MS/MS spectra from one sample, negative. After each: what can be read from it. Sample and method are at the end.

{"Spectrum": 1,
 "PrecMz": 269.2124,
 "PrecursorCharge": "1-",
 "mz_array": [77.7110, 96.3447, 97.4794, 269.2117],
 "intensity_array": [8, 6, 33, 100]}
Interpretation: The ion is C16H29O3-. A better scan would help confirm this. tR 480 s. CE 25.

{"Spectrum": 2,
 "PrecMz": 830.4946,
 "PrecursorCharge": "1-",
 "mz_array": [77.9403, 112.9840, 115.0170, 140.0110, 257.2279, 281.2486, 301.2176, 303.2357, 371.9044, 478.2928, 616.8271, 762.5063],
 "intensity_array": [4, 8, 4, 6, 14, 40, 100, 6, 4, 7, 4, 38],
 "annotation": ["", "", "", "", "C19H29-", "C18H33O2-", "C20H29O2-", "", "", "", "", ""]}
Interpretation: Probably PE 38:6, C43H74NO8P, as [M-H+HCOONa]-. This ion alone may not settle the call. tR 482 s. CE 25.

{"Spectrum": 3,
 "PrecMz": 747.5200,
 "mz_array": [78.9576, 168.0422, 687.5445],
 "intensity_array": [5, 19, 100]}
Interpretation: The ion is C40H76O10P-. A better scan would help confirm this. The spectrum may be mixed. tR 484 s. CE 25.

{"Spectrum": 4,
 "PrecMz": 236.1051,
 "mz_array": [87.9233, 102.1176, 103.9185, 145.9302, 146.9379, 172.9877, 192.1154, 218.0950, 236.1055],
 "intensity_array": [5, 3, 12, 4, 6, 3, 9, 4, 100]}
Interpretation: Likely inorganic or metal-containing ion. A better scan would help confirm this. tR 484 s. CE 25.

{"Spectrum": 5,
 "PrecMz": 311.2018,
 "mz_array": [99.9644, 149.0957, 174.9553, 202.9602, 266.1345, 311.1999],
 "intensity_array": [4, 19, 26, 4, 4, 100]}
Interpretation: Tentative composition C21H27O2-. A better scan would help confirm this. tR 484 s. CE 25.

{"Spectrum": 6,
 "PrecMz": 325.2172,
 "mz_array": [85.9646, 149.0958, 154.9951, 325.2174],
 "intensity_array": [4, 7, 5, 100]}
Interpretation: The ion is C22H29O2-. A better scan would help confirm this. tR 484 s. CE 25.

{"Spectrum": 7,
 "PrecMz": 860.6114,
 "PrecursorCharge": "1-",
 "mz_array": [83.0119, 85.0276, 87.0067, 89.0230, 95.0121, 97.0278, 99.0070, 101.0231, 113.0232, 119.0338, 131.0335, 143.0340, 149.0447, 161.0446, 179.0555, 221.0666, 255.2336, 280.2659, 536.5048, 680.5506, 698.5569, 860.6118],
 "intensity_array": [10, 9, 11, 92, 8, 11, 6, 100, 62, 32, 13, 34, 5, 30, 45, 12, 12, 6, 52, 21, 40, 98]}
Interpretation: The ion is C46H86NO13-. This ion alone may not settle the call. tR 486 s. CE 25.

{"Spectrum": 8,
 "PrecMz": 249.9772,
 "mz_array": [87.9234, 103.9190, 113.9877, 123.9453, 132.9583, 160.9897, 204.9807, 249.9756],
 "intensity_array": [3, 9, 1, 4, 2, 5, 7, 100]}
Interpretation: Likely inorganic or metal-containing ion. tR 486 s. CE 25.

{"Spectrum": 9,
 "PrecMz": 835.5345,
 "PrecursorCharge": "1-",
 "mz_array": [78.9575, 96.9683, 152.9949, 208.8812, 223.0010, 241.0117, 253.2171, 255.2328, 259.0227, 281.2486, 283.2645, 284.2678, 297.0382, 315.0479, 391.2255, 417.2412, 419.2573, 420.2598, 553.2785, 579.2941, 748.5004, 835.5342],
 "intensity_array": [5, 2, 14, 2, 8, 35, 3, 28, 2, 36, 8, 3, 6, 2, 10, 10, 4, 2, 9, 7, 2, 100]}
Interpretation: The ion is C46H77NO10P-. Class: Glycerophospholipids. The selected precursor is its M+1 isotope peak. tR 487 s. CE 25.

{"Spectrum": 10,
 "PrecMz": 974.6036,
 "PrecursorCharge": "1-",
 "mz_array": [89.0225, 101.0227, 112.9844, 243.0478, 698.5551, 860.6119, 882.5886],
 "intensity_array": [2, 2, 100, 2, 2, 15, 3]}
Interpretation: Tentative composition C48H87F3NO15-. This ion alone may not settle the call. tR 487 s. CE 25.

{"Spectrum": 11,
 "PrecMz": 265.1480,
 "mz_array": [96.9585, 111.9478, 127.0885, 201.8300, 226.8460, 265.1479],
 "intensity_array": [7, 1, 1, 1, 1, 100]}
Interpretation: Tentative composition C12H25O4S-. tR 489 s. CE 25.

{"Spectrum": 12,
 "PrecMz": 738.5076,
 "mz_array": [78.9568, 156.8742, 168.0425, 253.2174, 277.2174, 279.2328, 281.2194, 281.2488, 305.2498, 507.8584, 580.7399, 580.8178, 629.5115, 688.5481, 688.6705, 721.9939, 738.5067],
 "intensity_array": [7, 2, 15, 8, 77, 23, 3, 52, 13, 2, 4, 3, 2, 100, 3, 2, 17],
 "annotation": ["", "", "C4H11NO4P-", "C16H29O2-", "C18H29O2-", "C18H31O2-", "", "C18H33O2-", "", "", "", "", "", "", "", "", "C41H73NO8P- (precursor)"]}
Interpretation: The ion is C41H73NO8P-. Class: Glycerophospholipids. The spectrum may be mixed. tR 489 s. CE 25.

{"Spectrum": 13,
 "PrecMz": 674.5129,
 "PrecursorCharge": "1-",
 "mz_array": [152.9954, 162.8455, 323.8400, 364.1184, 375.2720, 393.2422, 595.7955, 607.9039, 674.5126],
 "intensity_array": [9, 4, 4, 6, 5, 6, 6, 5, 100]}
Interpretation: Tentative composition C37H73NO7P-. tR 491 s. CE 25.

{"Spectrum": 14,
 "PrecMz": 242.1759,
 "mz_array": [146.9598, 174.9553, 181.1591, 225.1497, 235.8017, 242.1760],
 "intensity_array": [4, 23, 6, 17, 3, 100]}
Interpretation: C13H24NO3-; most likely C13H25NO3 as [M-H]-. No structure assigned. tR 491 s. CE 25.

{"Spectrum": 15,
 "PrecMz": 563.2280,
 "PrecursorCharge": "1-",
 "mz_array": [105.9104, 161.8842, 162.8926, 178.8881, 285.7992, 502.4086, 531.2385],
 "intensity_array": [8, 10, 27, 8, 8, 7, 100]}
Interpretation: Tentative formulas, best first: C32H35O9-, score 0.16. tR 492 s. CE 25.

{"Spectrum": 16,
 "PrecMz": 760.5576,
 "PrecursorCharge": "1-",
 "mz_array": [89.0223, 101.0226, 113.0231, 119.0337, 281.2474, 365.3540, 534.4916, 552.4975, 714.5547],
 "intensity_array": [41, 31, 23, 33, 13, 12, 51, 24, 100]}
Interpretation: The ion is C41H78NO11-. tR 494 s. CE 25.

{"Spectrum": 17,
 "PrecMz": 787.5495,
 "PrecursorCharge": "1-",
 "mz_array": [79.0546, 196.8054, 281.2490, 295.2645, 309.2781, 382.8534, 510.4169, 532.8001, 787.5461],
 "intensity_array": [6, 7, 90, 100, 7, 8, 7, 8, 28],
 "annotation": ["C6H7-", "", "C18H33O2-", "C19H35O2-", "", "", "", "", "C43H80O10P- (precursor)"]}
Interpretation: Tentative composition C43H80O10P-. Class: Glycerophospholipids. tR 497 s. CE 25.

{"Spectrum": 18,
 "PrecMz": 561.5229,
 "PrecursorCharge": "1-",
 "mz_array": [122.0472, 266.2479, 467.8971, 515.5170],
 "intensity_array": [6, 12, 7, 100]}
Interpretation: Likely inorganic or metal-containing ion. tR 498 s. CE 25.

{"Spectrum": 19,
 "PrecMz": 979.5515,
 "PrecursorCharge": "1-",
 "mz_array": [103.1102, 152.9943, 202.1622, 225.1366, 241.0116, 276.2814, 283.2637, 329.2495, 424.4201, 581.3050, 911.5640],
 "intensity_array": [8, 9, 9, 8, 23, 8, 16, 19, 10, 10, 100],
 "annotation": ["", "CH7NaO5P-", "", "", "", "", "C18H35O2-", "", "", "", ""]}
Interpretation: Probably PI 40:5, C49H85O13P, as [M-H+HCOONa]-. This ion alone may not settle the call. tR 499 s. CE 25.

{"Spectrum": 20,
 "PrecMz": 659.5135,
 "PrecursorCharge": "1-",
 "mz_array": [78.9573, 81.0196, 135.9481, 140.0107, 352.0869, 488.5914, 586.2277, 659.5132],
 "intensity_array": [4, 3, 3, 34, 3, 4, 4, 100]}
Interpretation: Tentative composition C36H72N2O6P-. tR 500 s. CE 25.

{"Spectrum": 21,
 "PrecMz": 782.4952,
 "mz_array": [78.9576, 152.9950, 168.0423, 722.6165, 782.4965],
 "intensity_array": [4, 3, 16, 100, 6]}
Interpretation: Tentative composition C40H74NNaO10P-. This ion alone may not settle the call. Much of the strong signal is not assigned to this ion. The spectrum may be mixed. tR 503 s. CE 25.

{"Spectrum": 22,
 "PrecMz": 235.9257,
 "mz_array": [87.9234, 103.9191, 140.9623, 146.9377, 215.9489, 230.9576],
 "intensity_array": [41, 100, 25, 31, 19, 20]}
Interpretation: Likely inorganic or metal-containing ion. tR 503 s. CE 25.

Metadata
Instrument: Thermo Q Exactive Orbitrap
Study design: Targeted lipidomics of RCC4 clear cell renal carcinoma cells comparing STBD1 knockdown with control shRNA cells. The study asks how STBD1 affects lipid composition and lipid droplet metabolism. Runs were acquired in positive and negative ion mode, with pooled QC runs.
Run type: pooled QC
Method: negative ion mode
Sample: material: Renal cancer cells (RCC4); sample source: Renal cancer cells (RCC4) Factor Value[Ion; chromatography: Reversed phase; ACQUITY UPLC CSH C18 (150 x 2.1mm,1.7um)
Study: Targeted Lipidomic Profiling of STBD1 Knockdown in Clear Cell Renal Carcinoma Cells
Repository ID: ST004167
